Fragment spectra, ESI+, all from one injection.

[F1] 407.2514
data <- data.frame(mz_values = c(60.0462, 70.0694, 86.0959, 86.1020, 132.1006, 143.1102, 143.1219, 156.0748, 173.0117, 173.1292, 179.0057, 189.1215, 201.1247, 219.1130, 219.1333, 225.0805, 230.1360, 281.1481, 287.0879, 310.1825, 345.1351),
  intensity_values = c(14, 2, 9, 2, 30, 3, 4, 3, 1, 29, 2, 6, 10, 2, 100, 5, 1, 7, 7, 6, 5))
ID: Ion formula probably C17H35N4O7+. (p = 0.53). It comes off at 134 s.
Peak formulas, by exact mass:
219.1333 C9H19N2O4+
201.1247 C9H17N2O3+
173.1292 C8H17N2O2+
86.0959 C5H12N+

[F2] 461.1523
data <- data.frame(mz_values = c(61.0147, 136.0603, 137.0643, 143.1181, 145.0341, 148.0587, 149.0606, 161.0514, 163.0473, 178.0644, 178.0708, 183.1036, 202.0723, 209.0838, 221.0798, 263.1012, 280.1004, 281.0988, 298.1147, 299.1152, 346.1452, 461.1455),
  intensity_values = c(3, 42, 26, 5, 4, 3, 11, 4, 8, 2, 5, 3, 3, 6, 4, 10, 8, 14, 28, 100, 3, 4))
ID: Likely formula C17H25N5O8S ([M+H]+, ion C17H26N5O8S+). What was isolated is the M+1 isotope of that ion. (p = 0.84). It comes off at 134 s.

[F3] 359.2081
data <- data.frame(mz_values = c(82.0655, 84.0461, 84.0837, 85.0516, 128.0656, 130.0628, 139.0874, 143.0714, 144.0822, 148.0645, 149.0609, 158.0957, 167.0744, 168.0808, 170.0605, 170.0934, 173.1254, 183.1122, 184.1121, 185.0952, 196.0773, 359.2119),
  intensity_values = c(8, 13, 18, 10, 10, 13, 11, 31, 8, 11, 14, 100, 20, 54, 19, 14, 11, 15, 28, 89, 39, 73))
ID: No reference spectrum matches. Formula candidates: C19H27N4O3+, score 0.77. The first would be C19H26N4O3 as [M+H]+. Assuming C19H27N4O3+: fragment formulas: 196.0773 C13H10NO+, 184.1121 C13H14N+, 183.1122 C9H15N2O2+, 170.0934 C7H12N3O2+, 170.0605 C11H8NO+, 168.0808 C12H10N+, 158.0957 C11H12N+, 149.0609 C9H9O2+, 144.0822 C10H10N+, 143.0714 C7H11O3+, 139.0874 C7H11N2O+, 82.0655 C5H8N+. It comes off at 135 s.

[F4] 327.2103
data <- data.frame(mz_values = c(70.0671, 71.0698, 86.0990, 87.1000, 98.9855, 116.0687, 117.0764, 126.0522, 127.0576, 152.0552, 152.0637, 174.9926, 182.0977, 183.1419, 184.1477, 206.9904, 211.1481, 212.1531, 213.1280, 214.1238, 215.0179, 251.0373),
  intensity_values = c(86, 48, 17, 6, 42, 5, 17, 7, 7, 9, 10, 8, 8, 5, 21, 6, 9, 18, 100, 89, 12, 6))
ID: Composition C16H28N3O4+; not identified further. What was isolated is the M+1 isotope of that ion. It comes off at 136 s.

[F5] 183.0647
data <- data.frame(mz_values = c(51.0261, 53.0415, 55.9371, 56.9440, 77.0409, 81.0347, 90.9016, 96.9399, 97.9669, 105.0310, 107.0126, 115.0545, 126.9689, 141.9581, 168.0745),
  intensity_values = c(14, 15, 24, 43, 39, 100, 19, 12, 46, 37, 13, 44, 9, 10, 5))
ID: Likely formula C9H10O4 ([M+H]+, ion C9H11O4+). Much of the strong signal is not assigned to this ion. It comes off at 137 s.

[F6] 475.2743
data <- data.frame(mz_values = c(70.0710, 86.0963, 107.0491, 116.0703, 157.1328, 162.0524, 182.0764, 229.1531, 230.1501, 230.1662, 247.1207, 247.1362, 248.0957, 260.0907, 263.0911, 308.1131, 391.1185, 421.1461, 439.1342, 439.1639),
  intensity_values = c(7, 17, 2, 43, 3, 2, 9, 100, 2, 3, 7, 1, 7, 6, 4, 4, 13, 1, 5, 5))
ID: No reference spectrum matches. Formula: undetermined. By mass alone: 116.0703 C5H10NO2+, 86.0963 C5H12N+. Often a marker: 86.0963 (leucine or isoleucine immonium); isomers are possible. It comes off at 138 s.

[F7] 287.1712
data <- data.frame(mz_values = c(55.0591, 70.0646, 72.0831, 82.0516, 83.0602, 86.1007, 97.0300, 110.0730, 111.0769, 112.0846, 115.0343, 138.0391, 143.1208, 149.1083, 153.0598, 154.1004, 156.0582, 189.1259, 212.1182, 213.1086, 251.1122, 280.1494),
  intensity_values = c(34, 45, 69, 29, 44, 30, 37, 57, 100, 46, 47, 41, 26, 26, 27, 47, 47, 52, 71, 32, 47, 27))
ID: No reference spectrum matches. Formula: undetermined. By mass alone: 83.0602 C4H7N2+, 70.0646 C4H8N+. Often a marker: 70.0646 (proline immonium); isomers are possible. It comes off at 140 s.

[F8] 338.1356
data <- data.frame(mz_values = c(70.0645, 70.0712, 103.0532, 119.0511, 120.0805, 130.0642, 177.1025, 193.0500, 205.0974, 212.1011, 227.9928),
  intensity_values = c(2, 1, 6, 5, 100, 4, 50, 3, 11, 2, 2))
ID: Ion formula probably C15H20N3O6+. (p = 0.54). It comes off at 141 s.
Ranked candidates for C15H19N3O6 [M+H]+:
Gly-Phe-Asp, NCC(=O)NC(Cc1ccccc1)C(=O)NC(CC(=O)O)C(=O)O 0.22
Phe-Gly-Asp, NC(Cc1ccccc1)C(=O)NCC(=O)NC(CC(=O)O)C(=O)O 0.05
not listed 0.73
Peak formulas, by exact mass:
205.0974 C11H13N2O2+
177.1025 C10H13N2O+
130.0642 C9H8N+
120.0805 C8H10N+

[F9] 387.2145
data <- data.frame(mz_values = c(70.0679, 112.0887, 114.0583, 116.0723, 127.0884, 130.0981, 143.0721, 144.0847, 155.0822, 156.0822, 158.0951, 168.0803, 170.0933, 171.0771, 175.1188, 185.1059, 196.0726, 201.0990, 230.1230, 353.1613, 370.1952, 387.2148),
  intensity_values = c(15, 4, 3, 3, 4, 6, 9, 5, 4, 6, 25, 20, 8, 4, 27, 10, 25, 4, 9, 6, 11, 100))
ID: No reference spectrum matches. Formula: undetermined. By mass alone: 156.0822 C11H10N+. It comes off at 142 s.

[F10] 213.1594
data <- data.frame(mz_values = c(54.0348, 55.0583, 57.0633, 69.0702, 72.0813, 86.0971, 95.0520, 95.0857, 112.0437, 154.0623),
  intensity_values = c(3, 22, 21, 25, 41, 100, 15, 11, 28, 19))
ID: Likely formula C11H20N2O2 ([M+H]+, ion C11H21N2O2+). (p = 0.86). It comes off at 143 s.
Ranked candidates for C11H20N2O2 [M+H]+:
3-[(2S)-butan-2-yl]-6-propan-2-ylpiperazine-2,5-dione, CCC(C)C1NC(=O)C(C(C)C)NC1=O 0.18
not listed 0.82
Peak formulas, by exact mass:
95.0857 C7H11+
86.0971 C5H12N+
72.0813 C4H10N+
69.0702 C5H9+

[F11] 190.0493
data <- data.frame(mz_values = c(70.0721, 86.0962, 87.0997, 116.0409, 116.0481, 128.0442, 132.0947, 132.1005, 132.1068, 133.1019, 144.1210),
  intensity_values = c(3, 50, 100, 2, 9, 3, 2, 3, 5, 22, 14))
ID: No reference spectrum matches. Formula: undetermined. It comes off at 144 s.

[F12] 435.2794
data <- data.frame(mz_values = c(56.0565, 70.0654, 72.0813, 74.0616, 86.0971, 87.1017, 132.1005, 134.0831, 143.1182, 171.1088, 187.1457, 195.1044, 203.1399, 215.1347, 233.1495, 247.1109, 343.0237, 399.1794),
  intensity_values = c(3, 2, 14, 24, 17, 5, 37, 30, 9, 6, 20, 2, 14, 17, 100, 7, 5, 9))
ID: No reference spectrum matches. Formula: undetermined. By mass alone: 86.0971 C5H12N+, 72.0813 C4H10N+. Often a marker: 86.0971 (leucine or isoleucine immonium); isomers are possible. It comes off at 144 s.

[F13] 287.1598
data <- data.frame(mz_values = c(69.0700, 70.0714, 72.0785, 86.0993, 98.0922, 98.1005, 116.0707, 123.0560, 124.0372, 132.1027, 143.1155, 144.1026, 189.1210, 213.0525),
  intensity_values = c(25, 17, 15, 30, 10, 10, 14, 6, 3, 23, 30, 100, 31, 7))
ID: Likely formula C13H22N2O5 ([M+H]+, ion C13H23N2O5+). Class: Carboxylic acids and derivatives. This scan alone may not settle the call. (p = 0.87). It comes off at 145 s.
Peak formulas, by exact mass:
144.1026 C7H14NO2+
132.1027 C6H14NO2+
123.0560 C6H7N2O+
116.0707 C5H10NO2+
69.0700 C5H9+

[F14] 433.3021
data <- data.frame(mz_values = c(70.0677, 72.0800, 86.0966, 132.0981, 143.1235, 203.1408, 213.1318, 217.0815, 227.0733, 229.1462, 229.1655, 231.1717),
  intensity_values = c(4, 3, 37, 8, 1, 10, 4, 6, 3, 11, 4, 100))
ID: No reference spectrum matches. Formula candidates: C20H41N4O6+, score 0.13. By mass alone: 86.0966 C5H12N+. Often a marker: 86.0966 (leucine or isoleucine immonium); isomers are possible. It comes off at 145 s.

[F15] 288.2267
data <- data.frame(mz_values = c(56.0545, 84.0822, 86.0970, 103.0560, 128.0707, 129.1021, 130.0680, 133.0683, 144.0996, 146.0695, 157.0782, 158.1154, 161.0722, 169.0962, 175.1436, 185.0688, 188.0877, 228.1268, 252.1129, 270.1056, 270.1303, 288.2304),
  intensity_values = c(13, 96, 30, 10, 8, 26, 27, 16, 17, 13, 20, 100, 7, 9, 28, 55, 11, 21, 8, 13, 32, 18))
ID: Ion formula probably C14H30N3O3+. This scan alone may not settle the call. Much of the strong signal is not assigned to this ion. It comes off at 150 s.

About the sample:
Source given for the study: vinegar
Mass spectrometer: Agilent 5977B,  TripleTOF5600
Sample metadata: material: commercial vinegar
Dataset: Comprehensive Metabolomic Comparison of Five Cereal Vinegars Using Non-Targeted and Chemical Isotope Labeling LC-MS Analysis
Keywords: GC-MS, LC-MS
